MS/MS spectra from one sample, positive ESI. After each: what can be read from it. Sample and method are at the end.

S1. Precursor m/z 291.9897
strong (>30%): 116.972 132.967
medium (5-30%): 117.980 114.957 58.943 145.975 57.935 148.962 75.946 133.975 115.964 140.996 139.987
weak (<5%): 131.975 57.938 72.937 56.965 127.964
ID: Likely inorganic or metal-containing ion. Confidence 0.80. It comes off at 1429 s.

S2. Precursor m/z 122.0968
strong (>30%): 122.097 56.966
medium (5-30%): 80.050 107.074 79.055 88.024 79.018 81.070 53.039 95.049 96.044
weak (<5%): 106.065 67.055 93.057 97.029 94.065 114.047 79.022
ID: Ion formula C8H12N+; adduct and structure open. It comes off at 1429 s.

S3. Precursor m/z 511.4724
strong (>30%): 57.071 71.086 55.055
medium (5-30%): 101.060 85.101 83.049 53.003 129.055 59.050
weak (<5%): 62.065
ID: Tentative composition C32H63O4+. Confidence 0.75. It comes off at 1429 s.
Fragment ions: 53.003 C3HO+ | 55.055 C4H7+ | 57.071 C4H9+ | 59.050 C3H7O+ | 71.086 C5H11+ | 83.049 C5H7O+ | 85.101 C6H13+ | 101.060 C5H9O2+ | 129.055 C6H9O3+

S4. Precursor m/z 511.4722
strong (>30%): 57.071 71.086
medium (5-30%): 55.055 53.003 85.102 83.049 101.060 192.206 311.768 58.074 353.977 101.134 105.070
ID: Tentative composition C32H63O4+. Class: Fatty Acyls. Confidence 0.75. It comes off at 1430 s.
Fragment ions: 53.003 C3HO+ | 55.055 C4H7+ | 57.071 C4H9+ | 71.086 C5H11+ | 83.049 C5H7O+ | 85.102 C6H13+ | 101.060 C5H9O2+ | 105.070 C8H9+

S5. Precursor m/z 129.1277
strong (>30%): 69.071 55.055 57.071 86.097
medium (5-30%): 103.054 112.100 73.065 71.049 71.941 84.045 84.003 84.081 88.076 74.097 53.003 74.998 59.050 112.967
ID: Losses from the precursor: C4H8 to 73.065. Fragments with one fitting formula: 86.097 C5H12N+, 84.081 C5H10N+, 74.097 C4H12N+, 73.065 C4H9O+, 71.049 C4H7O+, 59.050 C3H7O+. It comes off at 1431 s.

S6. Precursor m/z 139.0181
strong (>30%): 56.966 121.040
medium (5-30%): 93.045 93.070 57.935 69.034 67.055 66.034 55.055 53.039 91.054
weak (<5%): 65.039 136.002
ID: Fragments with one fitting formula: 66.034 C4H4N+, 55.055 C4H7+. It comes off at 1431 s.

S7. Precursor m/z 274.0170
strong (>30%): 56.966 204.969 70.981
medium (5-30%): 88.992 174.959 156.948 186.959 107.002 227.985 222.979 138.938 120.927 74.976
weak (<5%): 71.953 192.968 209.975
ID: Likely inorganic or metal-containing ion. Confidence 0.80. It comes off at 1432 s.

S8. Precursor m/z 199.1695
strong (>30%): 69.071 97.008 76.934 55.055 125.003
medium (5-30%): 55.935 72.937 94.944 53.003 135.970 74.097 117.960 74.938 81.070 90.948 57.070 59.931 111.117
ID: Ion C12H23O2+, likely [M+H]+ of C12H22O2; structure open. Some main peaks are unassigned, so the spectrum may be mixed. It comes off at 1432 s.

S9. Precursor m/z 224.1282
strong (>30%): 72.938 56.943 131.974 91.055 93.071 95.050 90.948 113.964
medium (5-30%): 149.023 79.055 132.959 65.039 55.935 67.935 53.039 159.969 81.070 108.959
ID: Ion formula C12H18NO3+; adduct and structure open. Some main peaks are unassigned, so the spectrum may be mixed. It comes off at 1434 s.

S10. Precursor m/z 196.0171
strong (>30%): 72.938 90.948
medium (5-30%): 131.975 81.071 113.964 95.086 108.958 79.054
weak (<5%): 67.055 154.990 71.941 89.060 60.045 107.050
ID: Likely inorganic or metal-containing ion. Confidence 0.80. It comes off at 1435 s.

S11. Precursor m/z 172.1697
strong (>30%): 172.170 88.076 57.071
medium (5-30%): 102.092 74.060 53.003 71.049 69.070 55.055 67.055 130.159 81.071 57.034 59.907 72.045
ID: [M+H]+ of C10H21NO, probably Decanamide, CCCCCCCCCC(N)=O. Confidence 0.70. It comes off at 1435 s.
Ranked candidates for C10H21NO [M+H]+: Decanamide, CCCCCCCCCC(N)=O 0.70 | something else 0.30
Fragment ions: 55.055 C4H7+ | 57.034 C3H5O+ | 57.071 C4H9+ from *CCCC | 67.055 C5H7+ | 69.070 C5H9+ | 71.049 C4H7O+ | 72.045 C3H6NO+ | 74.060 C3H8NO+ (C7H14 lost) | 81.071 C6H9+ (C4H13NO lost) | 88.076 C4H10NO+ from *CCCC(N)=O | 102.092 C5H12NO+ from *CCCCC(N)=O | 130.159 C8H20N+ (C2H2O lost) | 172.170 C10H22NO+ precursor

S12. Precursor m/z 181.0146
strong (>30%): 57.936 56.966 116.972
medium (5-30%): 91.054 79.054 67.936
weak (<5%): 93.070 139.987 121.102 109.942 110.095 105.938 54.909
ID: Likely inorganic or metal-containing ion. Confidence 0.80. It comes off at 1435 s.

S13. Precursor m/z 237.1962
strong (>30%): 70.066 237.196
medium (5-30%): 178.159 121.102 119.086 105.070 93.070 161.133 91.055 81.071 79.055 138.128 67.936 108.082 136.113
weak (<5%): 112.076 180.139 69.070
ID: Ion C14H25N2O+, likely [M+H]+ of C14H24N2O; structure open. Confidence 0.76. It comes off at 1435 s.
Fragment ions: 69.070 C5H9+ | 70.066 C4H8N+ | 79.055 C6H7+ | 81.071 C6H9+ | 91.055 C7H7+ | 93.070 C7H9+ | 105.070 C8H9+ | 108.082 C7H10N+ | 112.076 C6H10NO+ | 119.086 C9H11+ | 121.102 C9H13+ | 136.113 C9H14N+ | 138.128 C9H16N+ (C5H9NO lost) | 161.133 C12H17+ (C2H8N2O lost) | 178.159 C12H20N+ (C2H5NO lost) | 180.139 C11H18NO+ (C3H7N lost) | 237.196 C14H25N2O+ precursor

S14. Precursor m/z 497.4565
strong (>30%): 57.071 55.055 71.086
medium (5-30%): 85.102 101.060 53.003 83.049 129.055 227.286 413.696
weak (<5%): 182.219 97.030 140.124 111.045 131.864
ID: Tentative composition C31H61O4+. Confidence 0.81. It comes off at 1436 s.
Fragment ions: 53.003 C3HO+ | 55.055 C4H7+ | 57.071 C4H9+ | 71.086 C5H11+ | 83.049 C5H7O+ | 85.102 C6H13+ | 101.060 C5H9O2+ | 111.045 C6H7O2+ | 129.055 C6H9O3+

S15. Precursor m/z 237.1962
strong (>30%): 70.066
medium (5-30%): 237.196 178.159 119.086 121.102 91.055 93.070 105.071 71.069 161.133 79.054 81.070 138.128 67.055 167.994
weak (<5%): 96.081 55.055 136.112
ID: Ion C14H25N2O+, likely [M+H]+ of C14H24N2O; structure open. Confidence 0.76. It comes off at 1438 s.
Fragment ions: 55.055 C4H7+ | 67.055 C5H7+ | 70.066 C4H8N+ | 79.054 C6H7+ | 81.070 C6H9+ | 91.055 C7H7+ | 93.070 C7H9+ | 96.081 C6H10N+ | 105.071 C8H9+ | 119.086 C9H11+ | 121.102 C9H13+ | 136.112 C9H14N+ | 138.128 C9H16N+ (C5H9NO lost) | 161.133 C12H17+ (C2H8N2O lost) | 178.159 C12H20N+ (C2H5NO lost) | 237.196 C14H25N2O+ precursor

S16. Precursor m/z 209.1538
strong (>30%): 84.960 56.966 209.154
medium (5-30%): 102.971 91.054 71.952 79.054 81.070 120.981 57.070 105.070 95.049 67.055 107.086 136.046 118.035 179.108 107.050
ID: Tentative composition C13H21O2+. Some main peaks are unassigned, so the spectrum may be mixed. It comes off at 1438 s.

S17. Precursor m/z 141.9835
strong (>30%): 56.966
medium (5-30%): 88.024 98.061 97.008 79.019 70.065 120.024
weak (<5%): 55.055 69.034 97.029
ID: No annotation. It comes off at 1438 s.

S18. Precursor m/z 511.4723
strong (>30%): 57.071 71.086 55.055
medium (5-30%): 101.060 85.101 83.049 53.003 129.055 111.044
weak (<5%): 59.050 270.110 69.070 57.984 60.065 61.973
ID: Tentative composition C32H63O4+. Class: Fatty Acyls. Confidence 0.75. It comes off at 1439 s.
Fragment ions: 53.003 C3HO+ | 55.055 C4H7+ | 57.071 C4H9+ | 59.050 C3H7O+ | 71.086 C5H11+ | 83.049 C5H7O+ | 85.101 C6H13+ | 101.060 C5H9O2+ | 111.044 C6H7O2+ | 129.055 C6H9O3+

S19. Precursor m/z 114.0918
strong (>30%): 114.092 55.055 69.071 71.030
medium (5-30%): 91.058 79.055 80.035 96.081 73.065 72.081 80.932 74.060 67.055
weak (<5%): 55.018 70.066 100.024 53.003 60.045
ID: Tentatively Caprolactam, OC1=NCCCCC1 (C6H11NO, [M+H]+). Confidence 0.51. It comes off at 1439 s.
Ranked candidates for C6H11NO [M+H]+: Caprolactam, OC1=NCCCCC1 0.51 | something else 0.49
Fragment ions: 53.003 C3HO+ (C3H11N lost) | 55.018 C3H3O+ (C3H9N lost) | 55.055 C4H7+ (C2H5NO lost) | 60.045 C2H6NO+ (C4H6 lost) | 67.055 C5H7+ (CH5NO lost) | 69.071 C5H9+ (CH3NO lost) | 70.066 C4H8N+ (C2H4O lost) | 72.081 C4H10N+ (C2H2O lost) | 73.065 C4H9O+ (C2H3N lost) | 74.060 C3H8NO+ (C3H4 lost) | 79.055 C6H7+ (H2O + NH3 lost) | 96.081 C6H10N+ (H2O lost) | 114.092 C6H12NO+ precursor

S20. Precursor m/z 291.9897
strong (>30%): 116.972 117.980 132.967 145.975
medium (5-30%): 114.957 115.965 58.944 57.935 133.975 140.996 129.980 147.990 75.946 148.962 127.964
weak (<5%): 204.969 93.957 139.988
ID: Likely inorganic or metal-containing ion. Confidence 0.80. It comes off at 1440 s.

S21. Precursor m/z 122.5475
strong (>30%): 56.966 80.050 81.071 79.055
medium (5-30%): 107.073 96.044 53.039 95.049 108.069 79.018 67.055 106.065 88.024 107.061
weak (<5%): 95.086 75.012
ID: Not annotated. It comes off at 1440 s.

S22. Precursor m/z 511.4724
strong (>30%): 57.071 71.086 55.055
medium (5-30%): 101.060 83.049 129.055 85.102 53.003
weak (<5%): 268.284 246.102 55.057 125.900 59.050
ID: Tentative composition C32H63O4+. Class: Fatty Acyls. Confidence 0.75. It comes off at 1441 s.
Fragment ions: 53.003 C3HO+ | 55.055 C4H7+ | 57.071 C4H9+ | 71.086 C5H11+ | 83.049 C5H7O+ | 85.102 C6H13+ | 101.060 C5H9O2+ | 129.055 C6H9O3+

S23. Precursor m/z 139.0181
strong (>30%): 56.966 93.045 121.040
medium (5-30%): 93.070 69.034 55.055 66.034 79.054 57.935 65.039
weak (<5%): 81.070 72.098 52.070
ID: Fragments with one fitting formula: 66.034 C4H4N+, 65.039 C5H5+, 55.055 C4H7+. It comes off at 1442 s.

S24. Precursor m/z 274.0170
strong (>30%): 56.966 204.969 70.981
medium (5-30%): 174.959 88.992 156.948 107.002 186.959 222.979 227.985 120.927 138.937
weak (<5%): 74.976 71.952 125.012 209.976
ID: Likely inorganic or metal-containing ion. Confidence 0.80. It comes off at 1442 s.

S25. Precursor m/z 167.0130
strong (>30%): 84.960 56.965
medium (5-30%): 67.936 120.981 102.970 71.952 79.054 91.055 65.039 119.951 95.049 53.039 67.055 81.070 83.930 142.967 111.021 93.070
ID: Reads as calcium adduct ion (CaC5H7N2O2+). Confidence 0.75. It comes off at 1443 s.

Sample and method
Acquired on: Thermo-Fisher Q-Orbitrap MS/MS
Preparation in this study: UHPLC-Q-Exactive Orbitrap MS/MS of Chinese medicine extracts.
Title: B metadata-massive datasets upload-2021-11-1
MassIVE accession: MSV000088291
